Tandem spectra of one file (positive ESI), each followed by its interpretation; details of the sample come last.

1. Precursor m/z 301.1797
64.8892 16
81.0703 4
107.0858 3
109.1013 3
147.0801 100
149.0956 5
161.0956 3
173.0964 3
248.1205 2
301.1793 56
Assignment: No annotation. It comes off at 3.5 min.

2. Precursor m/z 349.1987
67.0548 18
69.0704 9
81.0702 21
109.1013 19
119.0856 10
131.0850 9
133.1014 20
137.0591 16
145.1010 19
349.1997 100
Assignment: Small ions: 145.1010 C11H13+, 131.0850 C10H11+, 119.0856 C9H11+, 109.1013 C8H13+, 81.0702 C6H9+, 69.0704 C5H9+, 67.0548 C5H7+. It comes off at 3.6 min.

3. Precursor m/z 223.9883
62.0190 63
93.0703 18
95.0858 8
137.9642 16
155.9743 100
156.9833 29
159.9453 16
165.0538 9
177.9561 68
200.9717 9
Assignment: Reads as inorganic or metal-containing ion. It comes off at 3.5 min.

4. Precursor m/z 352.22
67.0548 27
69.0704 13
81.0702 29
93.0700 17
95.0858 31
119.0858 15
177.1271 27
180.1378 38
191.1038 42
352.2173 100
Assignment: Small ions: 119.0858 C9H11+, 95.0858 C7H11+, 93.0700 C7H9+, 81.0702 C6H9+, 69.0704 C5H9+, 67.0548 C5H7+. It comes off at 3.4 min.

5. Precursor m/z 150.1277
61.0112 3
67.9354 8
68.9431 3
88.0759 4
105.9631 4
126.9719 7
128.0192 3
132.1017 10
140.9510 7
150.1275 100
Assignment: Unknown. It comes off at 3.2 min.

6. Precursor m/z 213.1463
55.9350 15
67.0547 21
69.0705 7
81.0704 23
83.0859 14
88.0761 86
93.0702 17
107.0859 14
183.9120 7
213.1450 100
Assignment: Unknown. It comes off at 3.4 min.

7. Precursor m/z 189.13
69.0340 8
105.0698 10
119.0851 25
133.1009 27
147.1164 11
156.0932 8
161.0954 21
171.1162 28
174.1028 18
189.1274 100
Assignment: No annotation. It comes off at 3.5 min.

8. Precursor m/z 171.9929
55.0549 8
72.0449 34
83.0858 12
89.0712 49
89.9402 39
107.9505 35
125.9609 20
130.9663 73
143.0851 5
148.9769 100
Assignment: Reads as inorganic or metal-containing ion. It comes off at 3.3 min.

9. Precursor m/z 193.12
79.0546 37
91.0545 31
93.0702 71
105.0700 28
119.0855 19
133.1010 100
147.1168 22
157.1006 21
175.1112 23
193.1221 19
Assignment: Small ions: 119.0855 C9H11+. It comes off at 3.6 min.

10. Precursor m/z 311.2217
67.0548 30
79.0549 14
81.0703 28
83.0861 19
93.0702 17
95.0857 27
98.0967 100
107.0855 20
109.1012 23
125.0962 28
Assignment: Small ions: 125.0962 C8H13O+, 109.1012 C8H13+, 107.0855 C8H11+, 98.0967 C6H12N+, 95.0857 C7H11+, 93.0702 C7H9+, 83.0861 C6H11+, 81.0703 C6H9+, 79.0549 C6H7+, 67.0548 C5H7+. It comes off at 3.3 min.

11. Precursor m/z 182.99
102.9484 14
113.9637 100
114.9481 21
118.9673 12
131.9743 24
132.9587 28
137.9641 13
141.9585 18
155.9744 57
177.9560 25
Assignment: Reads as inorganic or metal-containing ion. It comes off at 3.5 min.

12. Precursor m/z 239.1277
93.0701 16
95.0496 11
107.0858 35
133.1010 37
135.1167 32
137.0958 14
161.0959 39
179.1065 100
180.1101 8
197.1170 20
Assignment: Small ions: 107.0858 C8H11+, 95.0496 C6H7O+, 93.0701 C7H9+. It comes off at 3.4 min.

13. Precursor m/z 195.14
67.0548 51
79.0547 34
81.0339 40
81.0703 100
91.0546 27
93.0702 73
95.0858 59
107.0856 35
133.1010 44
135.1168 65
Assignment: Small ions: 107.0856 C8H11+, 95.0858 C7H11+, 93.0702 C7H9+, 91.0546 C7H7+, 81.0703 C6H9+, 81.0339 C5H5O+, 79.0547 C6H7+, 67.0548 C5H7+. Commonly read as 91.0546 (benzyl or tropylium), though other structures fit. It comes off at 3.4 min.

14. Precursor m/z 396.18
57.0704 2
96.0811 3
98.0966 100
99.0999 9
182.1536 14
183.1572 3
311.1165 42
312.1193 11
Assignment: [M+H]+ of C18H26N4O4S; best candidate, uncertain: CC(C)CC(=O)N1CCCC(COc2cccc3c2C(N)=NS(=O)(=O)N3)C1. What was isolated is the M+1 isotope of that ion. It comes off at 3.2 min.

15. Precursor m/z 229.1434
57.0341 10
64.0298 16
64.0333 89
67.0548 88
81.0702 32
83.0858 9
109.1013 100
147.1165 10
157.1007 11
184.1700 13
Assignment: Small ions: 109.1013 C8H13+, 83.0858 C6H11+, 81.0702 C6H9+, 67.0548 C5H7+, 57.0341 C3H5O+. It comes off at 3.2 min.

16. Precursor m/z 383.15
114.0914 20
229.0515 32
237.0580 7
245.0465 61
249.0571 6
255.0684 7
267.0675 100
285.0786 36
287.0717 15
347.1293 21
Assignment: Small ions: 114.0914 C6H12NO+. It comes off at 3.4 min.

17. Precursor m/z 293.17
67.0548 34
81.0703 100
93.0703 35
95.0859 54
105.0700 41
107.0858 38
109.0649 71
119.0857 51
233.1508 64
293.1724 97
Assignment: Small ions: 119.0857 C9H11+, 109.0649 C7H9O+, 107.0858 C8H11+, 105.0700 C8H9+, 95.0859 C7H11+, 93.0703 C7H9+, 81.0703 C6H9+, 67.0548 C5H7+. It comes off at 3.6 min.

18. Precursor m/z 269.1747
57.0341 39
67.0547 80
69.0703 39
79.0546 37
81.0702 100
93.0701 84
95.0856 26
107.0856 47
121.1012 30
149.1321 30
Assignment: Small ions: 149.1321 C11H17+, 107.0856 C8H11+, 95.0856 C7H11+, 93.0701 C7H9+, 81.0702 C6H9+, 79.0546 C6H7+, 69.0703 C5H9+, 67.0547 C5H7+, 57.0341 C3H5O+. It comes off at 3.5 min.

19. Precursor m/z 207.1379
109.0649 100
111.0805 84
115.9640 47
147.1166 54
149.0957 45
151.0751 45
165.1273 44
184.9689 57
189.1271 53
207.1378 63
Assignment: Small ions: 165.1273 C11H17O+, 147.1166 C11H15+, 111.0805 C7H11O+, 109.0649 C7H9O+. It comes off at 3.5 min.

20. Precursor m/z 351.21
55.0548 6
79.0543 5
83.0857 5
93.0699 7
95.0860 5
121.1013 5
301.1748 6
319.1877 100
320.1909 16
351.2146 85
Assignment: Small ions: 93.0699 C7H9+, 83.0857 C6H11+, 55.0548 C4H7+. It comes off at 3.6 min.

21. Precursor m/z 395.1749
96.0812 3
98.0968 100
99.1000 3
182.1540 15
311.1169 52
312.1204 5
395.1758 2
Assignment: Small ions: 98.0968 C6H12N+. It comes off at 3.4 min.

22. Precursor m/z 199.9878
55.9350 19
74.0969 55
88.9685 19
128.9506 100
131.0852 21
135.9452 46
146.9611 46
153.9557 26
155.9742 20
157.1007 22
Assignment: Probably not a sample metabolite as such: iron adduct ion, FeC5H8N2O3+. It comes off at 3.5 min.

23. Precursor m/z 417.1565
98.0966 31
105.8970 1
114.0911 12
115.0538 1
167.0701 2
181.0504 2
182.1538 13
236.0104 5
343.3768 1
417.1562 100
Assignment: Small ions: 114.0911 C6H12NO+, 98.0966 C6H12N+. It comes off at 3.2 min.

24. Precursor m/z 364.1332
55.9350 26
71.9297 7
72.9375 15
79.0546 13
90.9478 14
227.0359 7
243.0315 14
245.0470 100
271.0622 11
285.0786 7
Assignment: Small ions: 79.0546 C6H7+. It comes off at 3.3 min.

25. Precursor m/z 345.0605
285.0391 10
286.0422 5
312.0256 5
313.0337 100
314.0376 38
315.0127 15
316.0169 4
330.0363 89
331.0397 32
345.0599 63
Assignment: Unassigned. It comes off at 3.6 min.

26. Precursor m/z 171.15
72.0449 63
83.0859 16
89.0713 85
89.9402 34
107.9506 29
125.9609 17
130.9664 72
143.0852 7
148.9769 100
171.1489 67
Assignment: Small ions: 89.0713 C3H9N2O+, 83.0859 C6H11+, 72.0449 C3H6NO+. It comes off at 3.3 min.

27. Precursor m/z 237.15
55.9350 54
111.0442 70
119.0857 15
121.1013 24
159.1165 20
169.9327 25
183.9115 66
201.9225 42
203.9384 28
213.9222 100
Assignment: Small ions: 159.1165 C12H15+, 119.0857 C9H11+, 111.0442 C6H7O2+. It comes off at 3.3 min.

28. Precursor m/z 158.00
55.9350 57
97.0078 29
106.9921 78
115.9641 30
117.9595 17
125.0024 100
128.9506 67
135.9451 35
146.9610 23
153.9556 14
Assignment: Reads as inorganic or metal-containing ion. It comes off at 3.5 min.

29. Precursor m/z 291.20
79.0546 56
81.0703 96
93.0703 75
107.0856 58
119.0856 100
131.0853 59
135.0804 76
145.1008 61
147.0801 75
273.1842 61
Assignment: Small ions: 81.0703 C6H9+, 79.0546 C6H7+. It comes off at 3.6 min.

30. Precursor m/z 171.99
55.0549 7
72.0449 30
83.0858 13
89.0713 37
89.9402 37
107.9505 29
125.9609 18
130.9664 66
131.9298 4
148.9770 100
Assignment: Reads as inorganic or metal-containing ion. It comes off at 3.6 min.

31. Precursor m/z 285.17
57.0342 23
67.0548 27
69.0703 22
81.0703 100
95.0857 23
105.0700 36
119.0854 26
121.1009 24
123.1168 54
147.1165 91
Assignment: Small ions: 147.1165 C11H15+, 123.1168 C9H15+, 119.0854 C9H11+, 105.0700 C8H9+, 95.0857 C7H11+, 81.0703 C6H9+, 69.0703 C5H9+, 67.0548 C5H7+, 57.0342 C3H5O+. It comes off at 3.2 min.

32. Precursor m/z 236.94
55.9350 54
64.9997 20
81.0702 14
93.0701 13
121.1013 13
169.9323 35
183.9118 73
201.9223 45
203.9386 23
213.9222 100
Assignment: Reads as inorganic or metal-containing ion. It comes off at 3.5 min.

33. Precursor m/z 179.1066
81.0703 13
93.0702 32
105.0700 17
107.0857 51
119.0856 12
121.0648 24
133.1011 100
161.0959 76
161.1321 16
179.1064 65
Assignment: Small ions: 121.0648 C8H9O+, 119.0856 C9H11+, 107.0857 C8H11+, 105.0700 C8H9+, 93.0702 C7H9+, 81.0703 C6H9+. It comes off at 3.6 min.

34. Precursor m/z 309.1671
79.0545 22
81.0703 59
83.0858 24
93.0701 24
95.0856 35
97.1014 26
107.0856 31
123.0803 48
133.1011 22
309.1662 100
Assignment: Small ions: 123.0803 C8H11O+, 107.0856 C8H11+, 97.1014 C7H13+, 95.0856 C7H11+, 93.0701 C7H9+, 83.0858 C6H11+, 81.0703 C6H9+, 79.0545 C6H7+. It comes off at 3.5 min.

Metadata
Sample origin: Euphorbiaceae
Instrument: Q-Exactive Plus
Preparation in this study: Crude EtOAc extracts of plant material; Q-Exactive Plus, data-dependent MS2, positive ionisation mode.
Setting: New Caledonia
Method: Q-Exactive Plus, ddMS2, positive mode
Material: plant crude extract
Extract: ethyl acetate
Title: New Caledonian Euphorbiaceae part1
